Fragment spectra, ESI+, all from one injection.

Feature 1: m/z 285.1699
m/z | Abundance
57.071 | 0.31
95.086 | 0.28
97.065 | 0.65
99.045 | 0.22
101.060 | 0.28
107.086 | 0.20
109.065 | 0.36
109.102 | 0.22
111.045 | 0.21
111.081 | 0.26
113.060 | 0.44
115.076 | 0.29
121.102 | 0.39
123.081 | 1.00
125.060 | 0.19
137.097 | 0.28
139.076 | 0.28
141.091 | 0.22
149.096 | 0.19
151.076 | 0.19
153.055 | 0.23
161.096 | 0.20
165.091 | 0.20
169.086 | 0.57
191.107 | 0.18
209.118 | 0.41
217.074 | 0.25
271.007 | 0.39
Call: Likely formula C15H24O5 ([M+H]+, ion C15H25O5+). Estimated probability 0.72. Eluted at 11.2 min.
Annotated peaks: 57.071 C4H9+ | 95.086 C7H11+ (C8H14O5 lost) | 97.065 C6H9O+ (C9H16O4 lost) | 99.045 C5H7O2+ (C10H18O3 lost) | 101.060 C5H9O2+ (C10H16O3 lost) | 107.086 C8H11+ (C7H14O5 lost) | 109.065 C7H9O+ (C8H16O4 lost) | 109.102 C8H13+ (C7H12O5 lost) | 111.045 C6H7O2+ (C9H18O3 lost) | 111.081 C7H11O+ (C8H14O4 lost) | 113.060 C6H9O2+ (C9H16O3 lost) | 115.076 C6H11O2+ (C9H14O3 lost) | 121.102 C9H13+ (C6H12O5 lost) | 123.081 C8H11O+ (C7H14O4 lost) | 125.060 C7H9O2+ (C8H16O3 lost) | 137.097 C9H13O+ (C6H12O4 lost) | 139.076 C8H11O2+ (C7H14O3 lost) | 141.091 C8H13O2+ (C7H12O3 lost) | 149.096 C10H13O+ (C5H12O4 lost) | 151.076 C9H11O2+ (C6H14O3 lost) | 153.055 C8H9O3+ (C7H16O2 lost) | 165.091 C10H13O2+ (C5H12O3 lost) | 169.086 C9H13O3+ (C6H12O2 lost) | 191.107 C12H15O2+ (C3H10O3 lost) | 209.118 C12H17O3+ (C3H8O2 lost)

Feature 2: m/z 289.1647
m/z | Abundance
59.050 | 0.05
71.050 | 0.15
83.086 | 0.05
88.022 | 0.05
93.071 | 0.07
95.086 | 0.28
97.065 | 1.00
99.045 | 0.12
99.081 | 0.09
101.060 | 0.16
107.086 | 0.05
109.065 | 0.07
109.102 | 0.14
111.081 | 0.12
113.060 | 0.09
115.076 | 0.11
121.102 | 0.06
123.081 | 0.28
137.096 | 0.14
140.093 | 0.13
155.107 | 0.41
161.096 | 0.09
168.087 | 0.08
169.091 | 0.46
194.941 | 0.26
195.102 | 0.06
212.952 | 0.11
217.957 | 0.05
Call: Best ion formula, uncertain: C14H25O6+. Estimated probability 0.86. Eluted at 11.8 min.
Annotated peaks: 59.050 C3H7O+ | 71.050 C4H7O+ | 83.086 C6H11+ | 93.071 C7H9+ (C7H16O6 lost) | 95.086 C7H11+ (C7H14O6 lost) | 97.065 C6H9O+ (C8H16O5 lost) | 99.045 C5H7O2+ (C9H18O4 lost) | 99.081 C6H11O+ (C8H14O5 lost) | 101.060 C5H9O2+ (C9H16O4 lost) | 107.086 C8H11+ (C6H14O6 lost) | 109.065 C7H9O+ (C7H16O5 lost) | 109.102 C8H13+ (C6H12O6 lost) | 111.081 C7H11O+ (C7H14O5 lost) | 113.060 C6H9O2+ (C8H16O4 lost) | 115.076 C6H11O2+ (C8H14O4 lost) | 121.102 C9H13+ (C5H12O6 lost) | 123.081 C8H11O+ (C6H14O5 lost) | 137.096 C9H13O+ (C5H12O5 lost) | 155.107 C9H15O2+ (C5H10O4 lost) | 161.096 C11H13O+ (C3H12O5 lost) | 195.102 C11H15O3+ (C3H10O3 lost)

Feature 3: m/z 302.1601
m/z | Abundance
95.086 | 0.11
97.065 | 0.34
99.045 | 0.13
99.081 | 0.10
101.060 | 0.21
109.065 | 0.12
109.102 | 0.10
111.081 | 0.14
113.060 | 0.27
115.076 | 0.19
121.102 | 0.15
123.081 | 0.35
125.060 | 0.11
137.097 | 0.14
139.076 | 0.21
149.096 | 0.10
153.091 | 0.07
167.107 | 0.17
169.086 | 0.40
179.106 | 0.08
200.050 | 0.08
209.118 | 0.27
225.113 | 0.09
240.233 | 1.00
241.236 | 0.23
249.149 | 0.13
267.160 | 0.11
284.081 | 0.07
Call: Likely formula C14H20O6 ([M+NH4]+, ion C14H24NO6+). Estimated probability 0.81. Eluted at 11.2 min.
Annotated peaks: 95.086 C7H11+ | 97.065 C6H9O+ | 99.045 C5H7O2+ | 99.081 C6H11O+ | 101.060 C5H9O2+ | 109.065 C7H9O+ (C7H15NO5 lost) | 109.102 C8H13+ (C6H11NO6 lost) | 111.081 C7H11O+ (C7H13NO5 lost) | 113.060 C6H9O2+ (C8H15NO4 lost) | 115.076 C6H11O2+ (C8H13NO4 lost) | 121.102 C9H13+ (C5H11NO6 lost) | 123.081 C8H11O+ (C6H13NO5 lost) | 125.060 C7H9O2+ (C7H15NO4 lost) | 137.097 C9H13O+ (C5H11NO5 lost) | 139.076 C8H11O2+ (C6H13NO4 lost) | 149.096 C10H13O+ (C4H11NO5 lost) | 153.091 C9H13O2+ (C5H11NO4 lost) | 167.107 C10H15O2+ (C4H9NO4 lost) | 169.086 C9H13O3+ (C5H11NO3 lost) | 209.118 C12H17O3+ (C2H7NO3 lost) | 225.113 C12H17O4+ (C2H7NO2 lost)

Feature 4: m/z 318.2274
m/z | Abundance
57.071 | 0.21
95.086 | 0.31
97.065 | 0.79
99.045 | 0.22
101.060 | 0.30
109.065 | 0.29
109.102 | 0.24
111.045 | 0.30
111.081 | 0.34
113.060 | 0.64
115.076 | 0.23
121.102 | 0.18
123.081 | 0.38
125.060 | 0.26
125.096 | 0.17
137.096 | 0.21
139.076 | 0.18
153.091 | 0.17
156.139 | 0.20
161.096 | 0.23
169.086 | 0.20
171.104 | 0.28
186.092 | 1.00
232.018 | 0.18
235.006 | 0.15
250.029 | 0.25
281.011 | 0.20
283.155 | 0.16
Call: Best ion formula, uncertain: C16H32NO5+. The call may need more than this one scan. Estimated probability 0.56. Eluted at 11.8 min.
Annotated peaks: 57.071 C4H9+ | 95.086 C7H11+ | 97.065 C6H9O+ | 99.045 C5H7O2+ | 101.060 C5H9O2+ | 109.065 C7H9O+ | 109.102 C8H13+ | 111.045 C6H7O2+ | 111.081 C7H11O+ | 113.060 C6H9O2+ | 115.076 C6H11O2+ | 121.102 C9H13+ (C7H19NO5 lost) | 123.081 C8H11O+ (C8H21NO4 lost) | 125.060 C7H9O2+ (C9H23NO3 lost) | 125.096 C8H13O+ (C8H19NO4 lost) | 137.096 C9H13O+ (C7H19NO4 lost) | 139.076 C8H11O2+ (C8H21NO3 lost) | 153.091 C9H13O2+ (C7H19NO3 lost) | 156.139 C9H18NO+ (C7H14O4 lost) | 161.096 C11H13O+ (C5H19NO4 lost) | 169.086 C9H13O3+ (C7H19NO2 lost)

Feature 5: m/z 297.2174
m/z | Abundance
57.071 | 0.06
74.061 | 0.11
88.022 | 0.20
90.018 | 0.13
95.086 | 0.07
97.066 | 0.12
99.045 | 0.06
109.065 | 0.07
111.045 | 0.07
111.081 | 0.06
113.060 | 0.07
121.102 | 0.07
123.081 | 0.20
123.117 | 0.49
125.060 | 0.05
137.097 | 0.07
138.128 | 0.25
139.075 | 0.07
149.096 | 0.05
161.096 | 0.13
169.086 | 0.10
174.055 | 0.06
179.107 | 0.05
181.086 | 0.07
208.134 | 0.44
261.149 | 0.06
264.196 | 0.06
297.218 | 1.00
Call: Fragments with one fitting formula: 138.128 C9H16N+, 137.097 C9H13O+, 125.060 C7H9O2+, 123.117 C9H15+, 123.081 C8H11O+, 121.102 C9H13+, 113.060 C6H9O2+, 111.081 C7H11O+, 111.045 C6H7O2+, 109.065 C7H9O+, 99.045 C5H7O2+, 97.066 C6H9O+, 95.086 C7H11+, 74.061 C3H8NO+, 57.071 C4H9+. Formula candidates: C16H29N2O3+ 0.50. Eluted at 11.2 min.

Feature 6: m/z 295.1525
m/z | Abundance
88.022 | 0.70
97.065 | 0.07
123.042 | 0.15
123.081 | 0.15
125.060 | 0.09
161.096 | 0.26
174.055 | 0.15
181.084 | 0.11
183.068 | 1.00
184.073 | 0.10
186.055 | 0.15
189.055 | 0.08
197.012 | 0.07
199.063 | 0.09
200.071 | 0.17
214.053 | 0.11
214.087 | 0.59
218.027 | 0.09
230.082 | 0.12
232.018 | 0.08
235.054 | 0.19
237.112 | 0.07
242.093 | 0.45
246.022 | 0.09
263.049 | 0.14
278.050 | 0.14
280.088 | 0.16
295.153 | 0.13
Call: Fragments with one fitting formula: 125.060 C7H9O2+, 123.081 C8H11O+, 97.065 C6H9O+. Eluted at 11.8 min.

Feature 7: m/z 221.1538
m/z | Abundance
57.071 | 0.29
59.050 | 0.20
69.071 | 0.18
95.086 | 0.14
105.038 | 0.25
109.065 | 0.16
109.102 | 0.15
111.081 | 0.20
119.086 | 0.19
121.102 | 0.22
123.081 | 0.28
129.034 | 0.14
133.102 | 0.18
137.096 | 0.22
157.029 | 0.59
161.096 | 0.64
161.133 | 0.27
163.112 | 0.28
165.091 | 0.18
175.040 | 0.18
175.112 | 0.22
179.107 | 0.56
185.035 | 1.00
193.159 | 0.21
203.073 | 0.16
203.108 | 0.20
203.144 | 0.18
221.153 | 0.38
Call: Composition C14H21O2+; not identified further. Estimated probability 1.00. Eluted at 11.2 min.
Annotated peaks: 57.071 C4H9+ (C10H12O2 lost) | 59.050 C3H7O+ (C11H14O lost) | 69.071 C5H9+ (C9H12O2 lost) | 95.086 C7H11+ (C7H10O2 lost) | 109.065 C7H9O+ (C7H12O lost) | 109.102 C8H13+ (C6H8O2 lost) | 111.081 C7H11O+ (C7H10O lost) | 119.086 C9H11+ (C5H10O2 lost) | 121.102 C9H13+ (C5H8O2 lost) | 123.081 C8H11O+ (C6H10O lost) | 133.102 C10H13+ (C4H8O2 lost) | 137.096 C9H13O+ (C5H8O lost) | 161.096 C11H13O+ (C3H8O lost) | 161.133 C12H17+ (C2H4O2 lost) | 163.112 C11H15O+ (C3H6O lost) | 165.091 C10H13O2+ (C4H8 lost) | 175.112 C12H15O+ (C2H6O lost) | 179.107 C11H15O2+ (C3H6 lost) | 193.159 C13H21O+ (CO lost) | 203.144 C14H19O+ (H2O lost) | 221.153 precursor

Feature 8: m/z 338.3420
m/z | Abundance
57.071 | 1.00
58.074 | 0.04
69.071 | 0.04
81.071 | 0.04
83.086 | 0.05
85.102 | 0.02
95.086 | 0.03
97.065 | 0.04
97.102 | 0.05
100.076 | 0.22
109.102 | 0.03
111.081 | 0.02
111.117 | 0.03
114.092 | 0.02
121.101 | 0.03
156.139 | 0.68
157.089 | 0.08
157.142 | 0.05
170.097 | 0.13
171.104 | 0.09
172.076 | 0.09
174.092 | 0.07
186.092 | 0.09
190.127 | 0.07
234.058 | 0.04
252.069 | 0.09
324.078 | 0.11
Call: Likely formula C22H43NO ([M+H]+, ion C22H44NO+). Estimated probability 0.71. Eluted at 11.2 min.
Ranked candidates for C22H43NO [M+H]+: N-butyloctadec-9-enamide, CCCCCCCCC=CCCCCCCCC(=O)NCCCC 0.13 | not listed 0.87
Annotated peaks: 57.071 C4H9+ | 69.071 C5H9+ | 81.071 C6H9+ | 83.086 C6H11+ | 97.065 C6H9O+ | 97.102 C7H13+ | 100.076 C5H10NO+ | 156.139 C9H18NO+ (C13H26 lost)

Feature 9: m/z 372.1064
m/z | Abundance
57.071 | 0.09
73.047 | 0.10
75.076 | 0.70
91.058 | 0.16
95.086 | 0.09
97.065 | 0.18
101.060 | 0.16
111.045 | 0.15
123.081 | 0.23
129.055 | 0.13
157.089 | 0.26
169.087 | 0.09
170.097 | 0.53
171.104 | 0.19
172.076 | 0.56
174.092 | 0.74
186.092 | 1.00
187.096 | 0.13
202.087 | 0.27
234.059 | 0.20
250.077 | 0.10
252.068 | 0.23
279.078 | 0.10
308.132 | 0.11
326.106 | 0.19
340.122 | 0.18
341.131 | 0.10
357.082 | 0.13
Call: Fragments with one fitting formula: 129.055 C6H9O3+, 123.081 C8H11O+, 111.045 C6H7O2+, 101.060 C5H9O2+, 97.065 C6H9O+, 95.086 C7H11+, 57.071 C4H9+. Eluted at 11.8 min.

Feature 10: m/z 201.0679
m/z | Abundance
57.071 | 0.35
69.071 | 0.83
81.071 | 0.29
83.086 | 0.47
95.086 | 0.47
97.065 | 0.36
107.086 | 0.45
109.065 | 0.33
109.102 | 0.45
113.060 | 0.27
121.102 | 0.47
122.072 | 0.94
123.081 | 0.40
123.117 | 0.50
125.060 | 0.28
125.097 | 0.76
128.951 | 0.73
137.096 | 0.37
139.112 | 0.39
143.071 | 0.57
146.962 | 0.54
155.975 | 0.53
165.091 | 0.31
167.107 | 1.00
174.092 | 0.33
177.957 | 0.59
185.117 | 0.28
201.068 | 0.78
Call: Mass differences fit HCl to 165.091, HPO3 to 121.102. Fragments with one fitting formula: 125.097 C8H13O+, 125.060 C7H9O2+, 123.081 C8H11O+, 122.072 C6H8N3+, 121.102 C9H13+, 113.060 C6H9O2+, 109.102 C8H13+, 109.065 C7H9O+, 107.086 C8H11+, 97.065 C6H9O+, 95.086 C7H11+, 83.086 C6H11+, 81.071 C6H9+, 69.071 C5H9+, 57.071 C4H9+. Eluted at 11.1 min.

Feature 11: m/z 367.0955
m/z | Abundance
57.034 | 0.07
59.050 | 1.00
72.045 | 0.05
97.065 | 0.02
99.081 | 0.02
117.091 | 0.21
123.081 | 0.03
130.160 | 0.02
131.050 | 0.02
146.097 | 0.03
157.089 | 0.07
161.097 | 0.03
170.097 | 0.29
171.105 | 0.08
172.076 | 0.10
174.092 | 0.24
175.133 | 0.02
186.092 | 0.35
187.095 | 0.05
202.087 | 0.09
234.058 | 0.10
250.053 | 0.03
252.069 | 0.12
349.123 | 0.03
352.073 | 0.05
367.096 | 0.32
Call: Fragments with one fitting formula: 117.091 C6H13O2+, 72.045 C3H6NO+, 59.050 C3H7O+, 57.034 C3H5O+. Eluted at 11.8 min.

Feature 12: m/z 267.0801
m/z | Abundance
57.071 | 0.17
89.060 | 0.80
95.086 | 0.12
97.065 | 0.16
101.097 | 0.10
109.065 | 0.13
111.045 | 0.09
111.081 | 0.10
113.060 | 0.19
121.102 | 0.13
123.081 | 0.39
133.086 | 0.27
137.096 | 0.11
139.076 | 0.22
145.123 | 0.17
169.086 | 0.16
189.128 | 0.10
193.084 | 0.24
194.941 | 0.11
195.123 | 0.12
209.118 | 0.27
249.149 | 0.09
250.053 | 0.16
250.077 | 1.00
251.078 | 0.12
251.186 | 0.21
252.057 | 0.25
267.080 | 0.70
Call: Mass differences fit NH3 to 250.053. Fragments with one fitting formula: 123.081 C8H11O+, 121.102 C9H13+, 113.060 C6H9O2+, 111.081 C7H11O+, 111.045 C6H7O2+, 109.065 C7H9O+, 101.097 C6H13O+, 97.065 C6H9O+, 95.086 C7H11+, 89.060 C4H9O2+, 57.071 C4H9+. Possible markers: 89.060 (polyethylene glycol unit). Eluted at 11.2 min.

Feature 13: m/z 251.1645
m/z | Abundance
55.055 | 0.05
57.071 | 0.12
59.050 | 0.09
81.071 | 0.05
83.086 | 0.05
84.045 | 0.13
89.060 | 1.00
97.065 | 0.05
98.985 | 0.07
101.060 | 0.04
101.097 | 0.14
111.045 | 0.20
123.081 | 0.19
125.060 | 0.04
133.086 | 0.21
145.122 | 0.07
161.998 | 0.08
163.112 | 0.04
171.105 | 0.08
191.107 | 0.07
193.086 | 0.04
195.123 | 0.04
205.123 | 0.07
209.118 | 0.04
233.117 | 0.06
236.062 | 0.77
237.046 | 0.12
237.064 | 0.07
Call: Likely formula C15H22O3 ([M+H]+, ion C15H23O3+). Estimated probability 0.74. Eluted at 11.2 min.
Annotated peaks: 55.055 C4H7+ (C11H16O3 lost) | 57.071 C4H9+ (C11H14O3 lost) | 59.050 C3H7O+ (C12H16O2 lost) | 81.071 C6H9+ (C9H14O3 lost) | 83.086 C6H11+ (C9H12O3 lost) | 97.065 C6H9O+ (C9H14O2 lost) | 101.060 C5H9O2+ (C10H14O lost) | 101.097 C6H13O+ (C9H10O2 lost) | 111.045 C6H7O2+ (C9H16O lost) | 123.081 C8H11O+ (C7H12O2 lost) | 125.060 C7H9O2+ (C8H14O lost) | 145.122 C8H17O2+ (C7H6O lost) | 163.112 C11H15O+ (C4H8O2 lost) | 191.107 C12H15O2+ (C3H8O lost) | 193.086 C11H13O3+ (C4H10 lost) | 205.123 C13H17O2+ (C2H6O lost) | 209.118 C12H17O3+ (C3H6 lost)

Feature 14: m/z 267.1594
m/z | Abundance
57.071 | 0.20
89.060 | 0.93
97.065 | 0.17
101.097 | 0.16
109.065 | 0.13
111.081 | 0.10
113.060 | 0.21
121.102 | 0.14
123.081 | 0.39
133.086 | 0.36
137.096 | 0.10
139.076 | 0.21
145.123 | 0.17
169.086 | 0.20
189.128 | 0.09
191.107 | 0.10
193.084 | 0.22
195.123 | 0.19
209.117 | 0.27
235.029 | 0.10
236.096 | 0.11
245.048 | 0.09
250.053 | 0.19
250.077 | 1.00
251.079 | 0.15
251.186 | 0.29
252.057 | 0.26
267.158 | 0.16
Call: Composition C15H23O4+; not identified further. Estimated probability 0.98. Eluted at 11.2 min.
Annotated peaks: 57.071 C4H9+ | 97.065 C6H9O+ (C9H14O3 lost) | 101.097 C6H13O+ (C9H10O3 lost) | 109.065 C7H9O+ (C8H14O3 lost) | 111.081 C7H11O+ (C8H12O3 lost) | 113.060 C6H9O2+ (C9H14O2 lost) | 121.102 C9H13+ (C6H10O4 lost) | 123.081 C8H11O+ (C7H12O3 lost) | 137.096 C9H13O+ (C6H10O3 lost) | 139.076 C8H11O2+ (C7H12O2 lost) | 145.123 C8H17O2+ (C7H6O2 lost) | 169.086 C9H13O3+ (C6H10O lost) | 189.128 C13H17O+ (C2H6O3 lost) | 191.107 C12H15O2+ (C3H8O2 lost) | 209.117 C12H17O3+ (C3H6O lost) | 267.158 precursor

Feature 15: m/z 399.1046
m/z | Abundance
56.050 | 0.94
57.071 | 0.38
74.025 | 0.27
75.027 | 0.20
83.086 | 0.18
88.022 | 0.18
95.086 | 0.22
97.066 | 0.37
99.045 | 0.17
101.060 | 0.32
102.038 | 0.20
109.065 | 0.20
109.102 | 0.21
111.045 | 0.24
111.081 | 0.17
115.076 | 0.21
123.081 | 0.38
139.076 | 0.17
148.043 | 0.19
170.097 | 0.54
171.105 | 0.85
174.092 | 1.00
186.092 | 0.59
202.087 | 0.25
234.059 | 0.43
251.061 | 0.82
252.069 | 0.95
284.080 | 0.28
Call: Likely formula C17H22N2O5S2 ([M+H]+, ion C17H23N2O5S2+). Estimated probability 0.73. Eluted at 11.1 min.
Ranked candidates for C17H22N2O5S2 [M+H]+: CN(C)c1cccc2c(S(=O)(=O)NC(CCS(C)=O)C(=O)O)cccc12 0.33 | not listed 0.67
Annotated peaks: 56.050 C3H6N+ | 57.071 C4H9+ | 74.025 C2H4NO2+ | 75.027 C3H7S+ | 83.086 C6H11+ | 88.022 C3H6NS+ | 95.086 C7H11+ | 97.066 C6H9O+ | 99.045 C5H7O2+ | 101.060 C5H9O2+ | 102.038 C4H8NS+ | 109.065 C7H9O+ | 109.102 C8H13+ | 111.045 C6H7O2+ | 111.081 C7H11O+ | 115.076 C6H11O2+ | 123.081 C8H11O+ | 139.076 C8H11O2+ | 148.043 C5H10NO2S+ | 186.092 C12H12NO+ | 202.087 C12H12NO2+ (C5H11NO3S2 lost) | 234.059 C12H12NO2S+ (C5H11NO3S lost) | 251.061 C12H13NO3S+•

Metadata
Source given for the study: environmental samples
Run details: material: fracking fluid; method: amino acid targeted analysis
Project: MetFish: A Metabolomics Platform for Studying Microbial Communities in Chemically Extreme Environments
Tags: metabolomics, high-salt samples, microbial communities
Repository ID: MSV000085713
